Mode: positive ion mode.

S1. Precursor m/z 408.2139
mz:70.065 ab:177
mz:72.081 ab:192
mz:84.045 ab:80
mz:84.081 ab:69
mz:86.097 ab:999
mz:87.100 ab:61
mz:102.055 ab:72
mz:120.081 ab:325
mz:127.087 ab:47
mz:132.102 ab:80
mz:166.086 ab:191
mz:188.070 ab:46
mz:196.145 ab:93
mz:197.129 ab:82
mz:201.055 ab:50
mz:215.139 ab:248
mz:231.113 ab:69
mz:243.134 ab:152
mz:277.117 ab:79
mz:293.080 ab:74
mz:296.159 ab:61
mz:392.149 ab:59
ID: Tentatively Ile-Glu-Phe, CCC(C)C(N)C(=O)NC(CCC(=O)O)C(=O)NC(Cc1ccccc1)C(=O)O or a related isomer (C20H29N3O6, [M+H]+). Estimated probability 0.52. tR 2.4 min.
Annotated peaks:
  70.065: C4H8N+
  72.081: C4H10N+
  84.045: C4H6NO+
  84.081: C5H10N+
  86.097: C5H12N+
  102.055: C4H8NO2+
  127.087: C6H11N2O+
  132.102: C6H14NO2+
  166.086: C9H12NO2+
  188.070: C11H10NO2+
  196.145: C10H18N3O+
  197.129: C10H17N2O2+
  201.055: C12H9O3+
  215.139: C10H19N2O3+ loss of C10H11NO3
  231.113: C13H15N2O2+ loss of C7H15NO4
  243.134: C11H19N2O4+ loss of C9H11NO2
  277.117: C14H17N2O4+ loss of C6H13NO2
  296.159: C14H22N3O4+ loss of C6H8O2
Structure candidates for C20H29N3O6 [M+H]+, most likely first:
  Ile-Glu-Phe, CCC(C)C(N)C(=O)NC(CCC(=O)O)C(=O)NC(Cc1ccccc1)C(=O)O (0.34)
  Leu-Glu-Phe, CC(C)CC(N)C(=O)NC(CCC(=O)O)C(=O)NC(Cc1ccccc1)C(=O)O (0.09)
  Glu-Ile-Phe, CCC(C)C(NC(=O)C(N)CCC(=O)O)C(=O)NC(Cc1ccccc1)C(=O)O (0.04)
  other (0.53)

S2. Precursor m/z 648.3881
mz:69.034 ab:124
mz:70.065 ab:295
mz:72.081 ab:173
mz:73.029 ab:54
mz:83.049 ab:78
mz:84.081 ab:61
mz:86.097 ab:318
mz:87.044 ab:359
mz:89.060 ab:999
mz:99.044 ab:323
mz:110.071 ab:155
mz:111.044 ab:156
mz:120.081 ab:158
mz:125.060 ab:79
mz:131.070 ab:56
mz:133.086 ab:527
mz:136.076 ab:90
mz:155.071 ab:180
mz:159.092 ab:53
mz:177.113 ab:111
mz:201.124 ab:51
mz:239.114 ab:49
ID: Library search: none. No confident formula. Low-mass fragments fit 89.060 C4H9O2+, 87.044 C4H7O2+, 86.097 C5H12N+, 84.081 C5H10N+, 73.029 C3H5O2+, 72.081 C4H10N+, 70.065 C4H8N+. tR 2.5 min.

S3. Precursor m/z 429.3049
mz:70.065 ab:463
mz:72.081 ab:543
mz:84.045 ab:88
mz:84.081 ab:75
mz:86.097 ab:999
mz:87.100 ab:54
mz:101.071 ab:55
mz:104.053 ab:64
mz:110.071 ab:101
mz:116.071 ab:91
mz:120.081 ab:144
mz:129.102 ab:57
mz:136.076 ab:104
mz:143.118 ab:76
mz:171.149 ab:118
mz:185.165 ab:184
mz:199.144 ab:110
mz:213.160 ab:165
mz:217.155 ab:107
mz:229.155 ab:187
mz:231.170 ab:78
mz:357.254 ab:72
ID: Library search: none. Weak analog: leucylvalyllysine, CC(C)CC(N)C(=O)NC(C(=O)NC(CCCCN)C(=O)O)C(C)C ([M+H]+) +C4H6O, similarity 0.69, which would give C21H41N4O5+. No confident formula. Low-mass fragments fit 116.071 C5H10NO2+, 101.071 C4H9N2O+, 86.097 C5H12N+, 84.081 C5H10N+, 84.045 C4H6NO+, 72.081 C4H10N+, 70.065 C4H8N+. tR 2.4 min.

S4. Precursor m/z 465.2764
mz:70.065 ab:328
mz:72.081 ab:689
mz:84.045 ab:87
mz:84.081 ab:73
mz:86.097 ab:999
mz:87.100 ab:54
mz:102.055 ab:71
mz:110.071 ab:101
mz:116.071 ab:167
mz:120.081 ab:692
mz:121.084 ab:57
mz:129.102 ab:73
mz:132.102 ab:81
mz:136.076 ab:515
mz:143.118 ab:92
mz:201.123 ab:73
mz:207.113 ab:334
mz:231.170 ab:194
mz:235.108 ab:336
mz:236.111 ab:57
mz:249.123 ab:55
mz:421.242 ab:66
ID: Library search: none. Tentative formulas, best first: C25H41N2O4S+ (97% of fragment height). Low-mass fragments fit 116.071 C5H10NO2+, 102.055 C4H8NO2+, 86.097 C5H12N+, 84.081 C5H10N+, 84.045 C4H6NO+, 72.081 C4H10N+, 70.065 C4H8N+. tR 2.4 min.

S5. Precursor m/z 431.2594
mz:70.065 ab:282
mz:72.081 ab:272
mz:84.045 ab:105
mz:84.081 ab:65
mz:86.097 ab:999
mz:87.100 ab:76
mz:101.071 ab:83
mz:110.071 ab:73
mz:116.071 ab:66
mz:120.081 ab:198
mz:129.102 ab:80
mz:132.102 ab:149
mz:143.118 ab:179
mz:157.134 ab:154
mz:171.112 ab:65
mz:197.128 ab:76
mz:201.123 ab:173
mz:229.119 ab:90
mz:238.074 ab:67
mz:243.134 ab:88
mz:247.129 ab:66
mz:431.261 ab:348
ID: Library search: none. No confident formula. Low-mass fragments fit 116.071 C5H10NO2+, 101.071 C4H9N2O+, 86.097 C5H12N+, 84.081 C5H10N+, 84.045 C4H6NO+, 72.081 C4H10N+, 70.065 C4H8N+. tR 2.4 min.

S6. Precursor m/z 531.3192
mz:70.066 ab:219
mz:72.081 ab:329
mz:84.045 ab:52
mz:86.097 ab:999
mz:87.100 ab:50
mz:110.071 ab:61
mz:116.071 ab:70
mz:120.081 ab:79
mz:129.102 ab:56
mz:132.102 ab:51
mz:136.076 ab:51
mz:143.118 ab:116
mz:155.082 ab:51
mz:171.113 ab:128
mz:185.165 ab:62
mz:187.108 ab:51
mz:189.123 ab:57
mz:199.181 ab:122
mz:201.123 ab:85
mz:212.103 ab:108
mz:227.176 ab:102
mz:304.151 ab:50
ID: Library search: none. No confident formula. Low-mass fragments fit 116.071 C5H10NO2+, 86.097 C5H12N+, 84.045 C4H6NO+, 72.081 C4H10N+, 70.066 C4H8N+. tR 2.4 min.

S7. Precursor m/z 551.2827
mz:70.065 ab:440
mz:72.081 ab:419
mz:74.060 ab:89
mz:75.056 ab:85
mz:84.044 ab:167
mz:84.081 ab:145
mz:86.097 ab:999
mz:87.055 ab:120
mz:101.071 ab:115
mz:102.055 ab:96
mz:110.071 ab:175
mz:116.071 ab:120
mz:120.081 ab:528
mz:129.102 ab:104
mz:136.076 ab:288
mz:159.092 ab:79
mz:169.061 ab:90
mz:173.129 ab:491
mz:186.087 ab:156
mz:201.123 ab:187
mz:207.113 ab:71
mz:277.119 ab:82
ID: Best ion formula, uncertain: C25H39N6O8+. Estimated probability 0.69. tR 2.4 min.
Annotated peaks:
  70.065: C4H8N+
  72.081: C4H10N+
  74.060: C3H8NO+
  75.056: C2H7N2O+
  84.044: C4H6NO+
  84.081: C5H10N+
  86.097: C5H12N+
  87.055: C3H7N2O+
  101.071: C4H9N2O+
  102.055: C4H8NO2+
  110.071: C5H8N3+
  116.071: C5H10NO2+
  129.102: C6H13N2O+
  136.076: C8H10NO+
  159.092: C10H11N2+
  169.061: C7H9N2O3+
  173.129: C8H17N2O2+
  186.087: C7H12N3O3+
  201.123: C9H17N2O3+
  207.113: C11H15N2O2+

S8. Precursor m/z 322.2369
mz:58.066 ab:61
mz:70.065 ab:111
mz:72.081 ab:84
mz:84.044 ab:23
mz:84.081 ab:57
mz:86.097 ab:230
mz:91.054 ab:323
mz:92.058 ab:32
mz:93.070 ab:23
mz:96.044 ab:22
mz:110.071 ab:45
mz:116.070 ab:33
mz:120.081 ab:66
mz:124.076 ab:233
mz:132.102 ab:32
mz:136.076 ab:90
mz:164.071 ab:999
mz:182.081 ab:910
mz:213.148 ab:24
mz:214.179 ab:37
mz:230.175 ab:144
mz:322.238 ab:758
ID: C19H32NO3+; most likely C19H32NO3 as [M]+. No structure assigned. Estimated probability 0.70. tR 2.3 min.
Annotated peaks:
  58.066: C3H8N+
  70.065: C4H8N+
  72.081: C4H10N+
  84.081: C5H10N+
  86.097: C5H12N+
  91.054: C7H7+
  124.076: C7H10NO+ loss of C12H22O2
  136.076: C8H10NO+ loss of C11H22O2
  164.071: C9H10NO2+ loss of C10H22O
  182.081: C9H12NO3+ loss of C10H20
  230.175: C12H24NO3+ loss of C7H8
  322.238: C19H32NO3+ precursor
Structure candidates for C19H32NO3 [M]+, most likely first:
  C[N+](C)(CCCCCCCCC(O)C(=O)O)Cc1ccccc1 (in silico) (0.20)
  other (0.80)

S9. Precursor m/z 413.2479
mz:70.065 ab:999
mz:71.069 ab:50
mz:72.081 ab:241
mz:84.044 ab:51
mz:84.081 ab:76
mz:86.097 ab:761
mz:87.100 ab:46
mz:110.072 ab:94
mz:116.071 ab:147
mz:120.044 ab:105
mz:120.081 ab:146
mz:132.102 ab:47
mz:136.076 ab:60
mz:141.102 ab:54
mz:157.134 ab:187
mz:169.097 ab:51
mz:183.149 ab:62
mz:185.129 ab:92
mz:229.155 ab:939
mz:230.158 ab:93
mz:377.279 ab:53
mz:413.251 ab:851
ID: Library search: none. Tentative formulas, best first: C21H37N2O4S+ (94% of fragment height). Low-mass fragments fit 116.071 C5H10NO2+, 86.097 C5H12N+, 84.081 C5H10N+, 84.044 C4H6NO+, 72.081 C4H10N+, 70.065 C4H8N+. tR 2.5 min.

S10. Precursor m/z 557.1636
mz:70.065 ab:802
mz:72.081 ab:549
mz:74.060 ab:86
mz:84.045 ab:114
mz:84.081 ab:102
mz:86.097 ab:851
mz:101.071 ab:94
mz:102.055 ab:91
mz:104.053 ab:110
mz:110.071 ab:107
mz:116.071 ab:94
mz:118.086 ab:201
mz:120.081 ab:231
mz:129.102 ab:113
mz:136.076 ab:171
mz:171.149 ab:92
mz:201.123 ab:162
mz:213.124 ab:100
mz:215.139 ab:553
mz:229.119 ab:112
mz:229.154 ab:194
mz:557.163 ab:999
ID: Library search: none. Tentative formulas, best first: C23H29N2O14+ (96% of fragment height). Low-mass fragments fit 118.086 C5H12NO2+, 116.071 C5H10NO2+, 102.055 C4H8NO2+, 101.071 C4H9N2O+, 86.097 C5H12N+, 84.081 C5H10N+, 84.045 C4H6NO+, 74.060 C3H8NO+, 72.081 C4H10N+, 70.065 C4H8N+. tR 2.4 min.

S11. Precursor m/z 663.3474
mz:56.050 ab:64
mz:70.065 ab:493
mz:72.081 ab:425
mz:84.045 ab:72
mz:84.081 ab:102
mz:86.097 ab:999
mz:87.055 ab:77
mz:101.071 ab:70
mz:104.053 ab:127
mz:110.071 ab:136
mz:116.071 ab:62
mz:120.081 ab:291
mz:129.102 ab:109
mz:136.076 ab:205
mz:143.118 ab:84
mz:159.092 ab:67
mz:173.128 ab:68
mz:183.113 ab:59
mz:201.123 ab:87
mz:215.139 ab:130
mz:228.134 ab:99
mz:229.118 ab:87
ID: Ion formula C30H47N8O9+; adduct and structure open. Likely class: Polypeptides. A better scan would help confirm this. Estimated probability 0.91. tR 2.5 min.
Annotated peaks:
  56.050: C3H6N+
  70.065: C4H8N+
  72.081: C4H10N+
  84.045: C4H6NO+
  84.081: C5H10N+
  86.097: C5H12N+
  87.055: C3H7N2O+
  101.071: C4H9N2O+
  110.071: C5H8N3+
  116.071: C5H10NO2+
  129.102: C6H13N2O+
  136.076: C8H10NO+
  143.118: C7H15N2O+
  159.092: C10H11N2+
  173.128: C8H17N2O2+
  183.113: C9H15N2O2+
  201.123: C9H17N2O3+
  215.139: C10H19N2O3+
  228.134: C10H18N3O3+

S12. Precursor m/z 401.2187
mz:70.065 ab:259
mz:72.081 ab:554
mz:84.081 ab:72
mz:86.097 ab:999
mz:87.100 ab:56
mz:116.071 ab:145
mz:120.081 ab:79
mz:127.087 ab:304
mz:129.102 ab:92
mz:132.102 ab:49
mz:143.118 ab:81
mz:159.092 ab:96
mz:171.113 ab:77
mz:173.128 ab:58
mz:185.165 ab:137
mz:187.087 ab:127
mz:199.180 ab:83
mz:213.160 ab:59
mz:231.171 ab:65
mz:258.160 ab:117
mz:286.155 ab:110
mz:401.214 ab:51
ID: Tentatively CC(C)C(N)C(=O)NC(Cc1c[nH]c2ccccc12)C(=O)N1CCCC1C(=O)O or a related isomer (C21H28N4O4, [M+H]+). Likely class: Carboxylic acids and derivatives. Estimated probability 0.51. tR 2.4 min.
Annotated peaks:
  70.065: C4H8N+
  72.081: C4H10N+
  84.081: C5H10N+
  86.097: C5H12N+
  116.071: C5H10NO2+
  127.087: C6H11N2O+
  129.102: C6H13N2O+
  132.102: C6H14NO2+
  143.118: C7H15N2O+
  159.092: C10H11N2+
  171.113: C8H15N2O2+
  173.128: C8H17N2O2+
  185.165: C10H21N2O+
  187.087: C11H11N2O+
  199.180: C11H23N2O+
  213.160: C11H21N2O2+ loss of C10H8N2O2
  231.171: C11H23N2O3+ loss of C10H6N2O
  258.160: C15H20N3O+ loss of C6H9NO3
  286.155: C16H20N3O2+ loss of C5H9NO2
  401.214: C21H29N4O4+ precursor
Structure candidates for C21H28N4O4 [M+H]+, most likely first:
  CC(C)C(N)C(=O)NC(Cc1c[nH]c2ccccc12)C(=O)N1CCCC1C(=O)O (0.14)
  other (0.86)

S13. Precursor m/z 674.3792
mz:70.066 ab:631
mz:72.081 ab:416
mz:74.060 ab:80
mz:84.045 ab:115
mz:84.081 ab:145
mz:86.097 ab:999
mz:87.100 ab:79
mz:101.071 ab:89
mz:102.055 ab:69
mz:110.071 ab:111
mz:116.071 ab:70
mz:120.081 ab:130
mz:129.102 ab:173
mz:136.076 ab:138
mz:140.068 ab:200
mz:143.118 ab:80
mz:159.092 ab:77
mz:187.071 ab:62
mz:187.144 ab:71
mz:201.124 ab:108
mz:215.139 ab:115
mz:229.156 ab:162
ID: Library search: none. No confident formula. Low-mass fragments fit 116.071 C5H10NO2+, 102.055 C4H8NO2+, 101.071 C4H9N2O+, 86.097 C5H12N+, 84.081 C5H10N+, 84.045 C4H6NO+, 74.060 C3H8NO+, 72.081 C4H10N+, 70.066 C4H8N+. tR 2.5 min.

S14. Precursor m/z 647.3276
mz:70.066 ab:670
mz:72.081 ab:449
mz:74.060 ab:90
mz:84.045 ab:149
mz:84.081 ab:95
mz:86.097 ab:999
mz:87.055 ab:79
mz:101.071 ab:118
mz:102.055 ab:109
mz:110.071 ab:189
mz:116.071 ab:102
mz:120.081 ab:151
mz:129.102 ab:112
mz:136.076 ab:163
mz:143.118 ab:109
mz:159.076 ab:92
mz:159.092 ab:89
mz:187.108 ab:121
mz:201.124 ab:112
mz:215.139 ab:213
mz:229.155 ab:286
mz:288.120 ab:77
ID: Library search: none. No confident formula. Low-mass fragments fit 116.071 C5H10NO2+, 102.055 C4H8NO2+, 101.071 C4H9N2O+, 87.055 C3H7N2O+, 86.097 C5H12N+, 84.081 C5H10N+, 84.045 C4H6NO+, 74.060 C3H8NO+, 72.081 C4H10N+, 70.066 C4H8N+. tR 2.4 min.

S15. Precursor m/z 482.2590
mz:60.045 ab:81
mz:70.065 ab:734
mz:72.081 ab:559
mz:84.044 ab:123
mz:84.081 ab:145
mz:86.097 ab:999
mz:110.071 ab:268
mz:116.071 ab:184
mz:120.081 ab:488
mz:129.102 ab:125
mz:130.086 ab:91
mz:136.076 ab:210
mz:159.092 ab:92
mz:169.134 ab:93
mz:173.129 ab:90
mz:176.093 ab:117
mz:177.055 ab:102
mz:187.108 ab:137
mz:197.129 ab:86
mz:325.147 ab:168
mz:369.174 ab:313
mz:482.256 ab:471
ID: Best ion formula, uncertain: C20H37N5NaO7+. This ion alone may not settle the call. Estimated probability 0.73. tR 2.4 min.
Annotated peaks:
  60.045: C2H6NO+
  70.065: C4H8N+
  72.081: C4H10N+
  84.044: C4H6NO+
  84.081: C5H10N+
  86.097: C5H12N+
  110.071: C5H8N3+
  116.071: C5H10NO2+
  129.102: C6H13N2O+
  130.086: C6H12NO2+
  136.076: C8H10NO+
  159.092: C10H11N2+
  169.134: C9H17N2O+
  177.055: C10H9O3+
  187.108: C8H15N2O3+
  325.147: C12H22N4NaO5+ loss of C8H15NO2
  482.256: C20H37N5NaO7+ precursor

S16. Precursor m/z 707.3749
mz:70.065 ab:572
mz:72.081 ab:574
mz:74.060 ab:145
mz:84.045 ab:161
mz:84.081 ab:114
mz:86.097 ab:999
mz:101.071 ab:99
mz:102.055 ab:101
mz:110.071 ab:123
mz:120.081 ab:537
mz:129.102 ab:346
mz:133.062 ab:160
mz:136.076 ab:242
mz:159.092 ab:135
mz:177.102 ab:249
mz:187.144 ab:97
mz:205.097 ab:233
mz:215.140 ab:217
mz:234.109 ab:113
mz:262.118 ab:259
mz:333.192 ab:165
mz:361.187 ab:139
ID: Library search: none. No confident formula. Low-mass fragments fit 102.055 C4H8NO2+, 101.071 C4H9N2O+, 86.097 C5H12N+, 84.081 C5H10N+, 84.045 C4H6NO+, 74.060 C3H8NO+, 72.081 C4H10N+, 70.065 C4H8N+. tR 2.4 min.

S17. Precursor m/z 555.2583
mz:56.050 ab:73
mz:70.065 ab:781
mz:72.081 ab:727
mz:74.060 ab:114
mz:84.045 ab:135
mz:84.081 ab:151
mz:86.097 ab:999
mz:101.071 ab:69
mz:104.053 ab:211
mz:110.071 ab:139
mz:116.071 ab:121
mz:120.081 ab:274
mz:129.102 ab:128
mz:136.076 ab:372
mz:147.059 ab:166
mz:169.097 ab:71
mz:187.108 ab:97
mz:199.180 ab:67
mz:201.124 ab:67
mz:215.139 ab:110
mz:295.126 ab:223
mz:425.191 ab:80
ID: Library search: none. No confident formula. Low-mass fragments fit 116.071 C5H10NO2+, 101.071 C4H9N2O+, 86.097 C5H12N+, 84.081 C5H10N+, 84.045 C4H6NO+, 74.060 C3H8NO+, 72.081 C4H10N+, 70.065 C4H8N+, 56.050 C3H6N+. tR 2.3 min.

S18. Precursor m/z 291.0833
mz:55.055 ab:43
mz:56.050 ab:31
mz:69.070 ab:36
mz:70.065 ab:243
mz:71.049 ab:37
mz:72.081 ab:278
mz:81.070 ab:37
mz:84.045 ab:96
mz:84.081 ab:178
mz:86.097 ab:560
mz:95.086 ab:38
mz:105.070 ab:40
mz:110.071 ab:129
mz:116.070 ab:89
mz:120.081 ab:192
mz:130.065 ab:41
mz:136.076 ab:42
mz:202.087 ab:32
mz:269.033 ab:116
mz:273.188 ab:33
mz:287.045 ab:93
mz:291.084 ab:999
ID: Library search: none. Tentative formulas, best first: C10H15N2O8+ (84% of fragment height). Low-mass fragments fit 130.065 C9H8N+, 116.070 C5H10NO2+, 105.070 C8H9+, 95.086 C7H11+, 86.097 C5H12N+, 84.081 C5H10N+, 84.045 C4H6NO+, 81.070 C6H9+, 72.081 C4H10N+, 70.065 C4H8N+, 69.070 C5H9+, 56.050 C3H6N+, 55.055 C4H7+. tR 2.4 min.

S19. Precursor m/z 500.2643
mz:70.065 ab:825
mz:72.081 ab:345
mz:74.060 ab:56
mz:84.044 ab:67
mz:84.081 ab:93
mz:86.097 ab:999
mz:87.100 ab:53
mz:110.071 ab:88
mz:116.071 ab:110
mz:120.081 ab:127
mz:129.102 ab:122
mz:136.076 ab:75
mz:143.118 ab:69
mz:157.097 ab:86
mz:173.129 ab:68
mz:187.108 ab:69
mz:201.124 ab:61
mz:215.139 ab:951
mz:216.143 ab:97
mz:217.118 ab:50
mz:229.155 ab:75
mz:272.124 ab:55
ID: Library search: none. No confident formula. Low-mass fragments fit 116.071 C5H10NO2+, 86.097 C5H12N+, 84.081 C5H10N+, 84.044 C4H6NO+, 74.060 C3H8NO+, 72.081 C4H10N+, 70.065 C4H8N+. tR 2.3 min.

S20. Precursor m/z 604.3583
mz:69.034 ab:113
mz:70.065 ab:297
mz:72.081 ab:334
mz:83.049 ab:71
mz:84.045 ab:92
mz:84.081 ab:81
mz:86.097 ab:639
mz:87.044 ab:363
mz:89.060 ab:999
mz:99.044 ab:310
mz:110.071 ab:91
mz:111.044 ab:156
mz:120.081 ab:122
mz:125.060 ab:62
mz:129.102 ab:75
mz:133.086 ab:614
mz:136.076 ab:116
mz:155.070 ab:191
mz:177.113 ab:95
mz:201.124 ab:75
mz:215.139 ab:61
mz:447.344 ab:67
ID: Best ion formula, uncertain: C26H54NO14+. Estimated probability 0.81. tR 2.4 min.
Annotated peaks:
  69.034: C4H5O+
  83.049: C5H7O+
  87.044: C4H7O2+
  89.060: C4H9O2+
  99.044: C5H7O2+
  111.044: C6H7O2+
  125.060: C7H9O2+
  133.086: C6H13O3+
  155.070: C8H11O3+
  177.113: C8H17O4+

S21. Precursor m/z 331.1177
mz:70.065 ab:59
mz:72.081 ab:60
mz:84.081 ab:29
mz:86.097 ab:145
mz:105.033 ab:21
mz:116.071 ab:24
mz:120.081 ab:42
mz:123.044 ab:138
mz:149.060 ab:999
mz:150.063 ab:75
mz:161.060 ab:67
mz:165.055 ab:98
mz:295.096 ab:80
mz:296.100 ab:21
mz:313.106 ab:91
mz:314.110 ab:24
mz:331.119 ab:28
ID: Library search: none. Tentative formulas, best first: C10H25N2O6P2+ (94% of fragment height). Low-mass fragments fit 86.097 C5H12N+, 72.081 C4H10N+, 70.065 C4H8N+. tR 2.5 min.

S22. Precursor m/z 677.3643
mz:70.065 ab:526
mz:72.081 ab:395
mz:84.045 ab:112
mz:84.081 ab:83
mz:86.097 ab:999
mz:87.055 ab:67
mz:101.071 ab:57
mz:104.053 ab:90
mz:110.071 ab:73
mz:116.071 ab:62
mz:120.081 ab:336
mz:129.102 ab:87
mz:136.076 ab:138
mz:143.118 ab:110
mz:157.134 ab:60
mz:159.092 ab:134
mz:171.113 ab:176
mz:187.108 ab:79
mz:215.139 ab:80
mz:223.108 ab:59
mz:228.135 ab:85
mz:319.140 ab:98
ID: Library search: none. No confident formula. Low-mass fragments fit 116.071 C5H10NO2+, 101.071 C4H9N2O+, 87.055 C3H7N2O+, 86.097 C5H12N+, 84.081 C5H10N+, 84.045 C4H6NO+, 72.081 C4H10N+, 70.065 C4H8N+. tR 2.4 min.

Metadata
Source: Mus musculus
MS platform: Q Exactive
Sample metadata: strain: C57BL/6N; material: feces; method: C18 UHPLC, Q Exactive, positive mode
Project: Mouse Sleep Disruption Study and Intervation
Tags: Sleep Disruption
Accession: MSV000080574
